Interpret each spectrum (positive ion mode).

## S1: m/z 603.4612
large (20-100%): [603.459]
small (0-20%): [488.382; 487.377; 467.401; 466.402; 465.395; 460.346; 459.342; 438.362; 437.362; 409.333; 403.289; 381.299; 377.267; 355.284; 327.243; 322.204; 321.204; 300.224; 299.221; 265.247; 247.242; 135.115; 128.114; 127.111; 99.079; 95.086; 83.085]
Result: Tentative composition C35H64NaO6+. Elutes at 11.8 min.
Assigned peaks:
603.459: C35H64NaO6+ (precursor)
459.342: C27H48NaO4+ (C8H16O2 lost)
437.362: C27H49O4+ (C8H15NaO2 lost)
381.299: C23H41O4+
355.284: C21H39O4+
299.221: C17H31O4+
265.247: C16H34NaO+
247.242: C18H31+
135.115: C10H15+
127.111: C8H15O+
99.079: C6H11O+
95.086: C7H11+
83.085: C6H11+

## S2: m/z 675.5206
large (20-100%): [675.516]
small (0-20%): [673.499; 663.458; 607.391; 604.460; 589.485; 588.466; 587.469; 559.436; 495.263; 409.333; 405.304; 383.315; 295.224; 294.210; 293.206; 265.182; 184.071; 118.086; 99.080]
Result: Tentative composition C39H72NaO7+. This scan alone may not settle the call. Elutes at 11.8 min.

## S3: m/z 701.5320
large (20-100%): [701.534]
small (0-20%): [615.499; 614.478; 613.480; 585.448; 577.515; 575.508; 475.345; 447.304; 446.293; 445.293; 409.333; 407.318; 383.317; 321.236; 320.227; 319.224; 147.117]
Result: Tentative composition C41H74NaO7+. Elutes at 11.8 min.
Assigned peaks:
701.534: C41H74NaO7+ (precursor)
615.499: C39H67O5+ (C2H7NaO2 lost)
585.448: C35H62NaO5+ (C6H12O2 lost)
575.508: C39H68NaO+ (C2H6O6 lost)
321.236: C18H34NaO3+
147.117: C11H15+

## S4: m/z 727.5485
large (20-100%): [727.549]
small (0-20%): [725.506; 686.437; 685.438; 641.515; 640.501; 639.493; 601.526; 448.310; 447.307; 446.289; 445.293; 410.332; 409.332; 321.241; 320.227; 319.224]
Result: Tentative composition C43H76NaO7+. Elutes at 11.8 min.
Assigned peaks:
727.549: C43H76NaO7+ (precursor)
641.515: C41H69O5+ (C2H7NaO2 lost)
601.526: C41H70NaO+ (C2H6O6 lost)
321.241: C20H33O3+

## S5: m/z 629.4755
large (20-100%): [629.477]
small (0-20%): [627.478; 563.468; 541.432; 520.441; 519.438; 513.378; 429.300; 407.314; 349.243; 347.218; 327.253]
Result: Tentative composition C37H66NaO6+. Elutes at 11.8 min.
Assigned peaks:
629.477: C37H66NaO6+ (precursor)
563.468: C35H63O5+ (C2H3NaO lost)
407.314: C25H43O4+
327.253: C19H35O4+

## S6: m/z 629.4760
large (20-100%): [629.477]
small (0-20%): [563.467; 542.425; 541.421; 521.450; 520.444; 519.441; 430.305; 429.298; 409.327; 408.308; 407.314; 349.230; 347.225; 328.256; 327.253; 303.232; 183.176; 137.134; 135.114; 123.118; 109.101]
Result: Composition C37H66NaO6+; not identified further. Class: Glycerolipids. (p = 0.95). Elutes at 11.9 min.
Assigned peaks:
629.477: C37H66NaO6+ (precursor)
563.467: C35H63O5+ (C2H3NaO lost)
519.441: C33H59O4+ (C4H7NaO2 lost)
429.298: C25H42NaO4+
349.230: C19H34NaO4+
303.232: C20H31O2+
109.101: C8H13+

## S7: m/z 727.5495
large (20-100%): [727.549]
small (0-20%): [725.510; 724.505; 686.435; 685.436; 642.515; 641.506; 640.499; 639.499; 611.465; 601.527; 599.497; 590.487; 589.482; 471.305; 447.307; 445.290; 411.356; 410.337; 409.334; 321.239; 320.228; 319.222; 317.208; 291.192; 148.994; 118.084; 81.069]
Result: Small ions: 118.084 C5H12NO2+, 81.069 C6H9+. Elutes at 11.9 min.

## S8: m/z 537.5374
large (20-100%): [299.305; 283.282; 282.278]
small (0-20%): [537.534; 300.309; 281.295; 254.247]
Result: [M+H]+ of C34H68N2O2; a weak lead is N-[2-(hexadecanoylamino)ethyl]hexadecanamide, CCCCCCCCCCCCCCCC(=O)NCCNC(=O)CCCCCCCCCCCCCCC or something close to it. Class: Fatty Acyls. (p = 0.68). Elutes at 12.0 min.
Assigned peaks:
537.534: C34H69N2O2+ (precursor)
299.305: C18H39N2O+
282.278: C18H36NO+
281.295: C18H37N2+
Structure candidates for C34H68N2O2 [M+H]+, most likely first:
N-[2-(hexadecanoylamino)ethyl]hexadecanamide, CCCCCCCCCCCCCCCC(=O)NCCNC(=O)CCCCCCCCCCCCCCC 0.68
none of these 0.32

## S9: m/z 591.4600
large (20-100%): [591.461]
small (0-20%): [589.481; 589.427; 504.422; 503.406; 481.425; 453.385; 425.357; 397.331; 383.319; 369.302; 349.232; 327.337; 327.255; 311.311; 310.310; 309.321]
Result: Composition C34H64NaO6+; not identified further. Elutes at 12.0 min.

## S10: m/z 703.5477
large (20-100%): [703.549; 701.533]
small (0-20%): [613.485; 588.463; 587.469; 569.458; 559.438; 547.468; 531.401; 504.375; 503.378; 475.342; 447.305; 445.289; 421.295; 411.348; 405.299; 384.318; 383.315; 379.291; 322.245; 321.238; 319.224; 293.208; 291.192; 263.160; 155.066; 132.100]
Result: Tentative composition C41H76NaO7+. Elutes at 12.0 min.

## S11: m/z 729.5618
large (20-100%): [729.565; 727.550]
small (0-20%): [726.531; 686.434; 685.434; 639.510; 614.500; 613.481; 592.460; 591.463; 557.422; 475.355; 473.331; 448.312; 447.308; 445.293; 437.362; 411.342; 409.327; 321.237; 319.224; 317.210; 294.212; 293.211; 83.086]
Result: Tentative composition C43H78NaO7+. This scan alone may not settle the call. Elutes at 12.1 min.

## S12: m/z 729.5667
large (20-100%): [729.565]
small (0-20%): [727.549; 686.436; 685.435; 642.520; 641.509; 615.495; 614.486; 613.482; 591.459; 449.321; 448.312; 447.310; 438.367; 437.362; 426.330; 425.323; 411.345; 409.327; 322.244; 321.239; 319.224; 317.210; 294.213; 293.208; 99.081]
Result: Tentative composition C43H78NaO7+. This scan alone may not settle the call. (p = 0.80). Elutes at 12.1 min.
Assigned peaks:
729.565: C43H78NaO7+ (precursor)
447.310: C27H43O5+
437.362: C27H49O4+
317.210: C20H29O3+
99.081: C6H11O+

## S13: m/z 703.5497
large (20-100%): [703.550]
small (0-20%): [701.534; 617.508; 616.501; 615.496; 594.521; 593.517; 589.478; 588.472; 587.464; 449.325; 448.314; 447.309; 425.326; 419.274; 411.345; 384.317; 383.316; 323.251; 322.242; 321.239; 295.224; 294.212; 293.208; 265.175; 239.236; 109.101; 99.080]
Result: Tentative composition C41H76NaO7+. Elutes at 12.2 min.
Assigned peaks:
703.550: C41H76NaO7+ (precursor)
593.517: C39H70NaO2+ (C2H6O5 lost)
587.464: C35H64NaO5+ (C6H12O2 lost)
449.325: C27H45O5+
425.326: C25H45O5+
419.274: C23H40NaO5+
411.345: C25H47O4+
383.316: C23H43O4+
323.251: C18H36NaO3+
265.175: C14H26NaO3+
239.236: C16H31O+
109.101: C8H13+
99.080: C6H11O+

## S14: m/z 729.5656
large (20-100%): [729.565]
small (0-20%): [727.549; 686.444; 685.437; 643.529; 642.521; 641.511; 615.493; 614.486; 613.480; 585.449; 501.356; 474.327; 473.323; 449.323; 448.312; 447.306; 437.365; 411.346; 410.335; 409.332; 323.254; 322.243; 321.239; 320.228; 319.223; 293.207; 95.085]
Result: Tentative composition C43H78NaO7+. Elutes at 12.2 min.
Assigned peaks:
729.565: C43H78NaO7+ (precursor)
643.529: C41H71O5+ (C2H7NaO2 lost)
613.480: C37H66NaO5+ (C6H12O2 lost)
585.449: C35H62NaO5+ (C8H16O2 lost)
473.323: C27H46NaO5+
411.346: C25H47O4+
95.085: C7H11+

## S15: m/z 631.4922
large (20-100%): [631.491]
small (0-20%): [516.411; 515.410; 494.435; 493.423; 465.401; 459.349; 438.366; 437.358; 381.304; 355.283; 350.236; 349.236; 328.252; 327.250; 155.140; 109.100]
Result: Tentative composition C37H68NaO6+. Elutes at 12.4 min.
Assigned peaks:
631.491: C37H68NaO6+ (precursor)
465.401: C31H54NaO+ (C6H14O5 lost)
355.283: C21H39O4+
349.236: C21H33O4+
109.100: C8H13+

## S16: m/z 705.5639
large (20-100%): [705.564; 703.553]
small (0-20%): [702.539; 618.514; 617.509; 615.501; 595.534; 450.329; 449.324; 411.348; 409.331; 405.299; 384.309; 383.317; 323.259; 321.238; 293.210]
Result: Tentative composition C41H78NaO7+. Elutes at 12.4 min.

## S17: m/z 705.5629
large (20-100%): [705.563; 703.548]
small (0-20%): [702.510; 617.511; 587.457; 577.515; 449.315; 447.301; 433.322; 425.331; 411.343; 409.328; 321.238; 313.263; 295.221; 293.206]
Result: Tentative composition C41H78NaO7+. This scan alone may not settle the call. Elutes at 12.4 min.

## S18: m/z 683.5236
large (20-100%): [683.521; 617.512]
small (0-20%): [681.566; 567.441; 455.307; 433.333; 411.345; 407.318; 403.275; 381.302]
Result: Tentative composition C41H72NaO6+. Elutes at 12.6 min.
Assigned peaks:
683.521: C41H72NaO6+ (precursor)
455.307: C27H44NaO4+
403.275: C23H40NaO4+

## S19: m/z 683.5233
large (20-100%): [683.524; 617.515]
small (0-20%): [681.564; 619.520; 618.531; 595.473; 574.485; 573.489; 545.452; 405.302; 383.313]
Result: Tentative composition C41H72NaO6+. This scan alone may not settle the call. Elutes at 12.6 min.

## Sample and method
Source given for the study: food metagenome
Acquired on: maXis
Method: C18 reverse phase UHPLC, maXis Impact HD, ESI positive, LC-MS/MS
Extract: ethanol-water (19:1)
Material: Parmiggiano Reggiano DOP
Data set: GFOP - Food - Italy - Italy plate1
Repository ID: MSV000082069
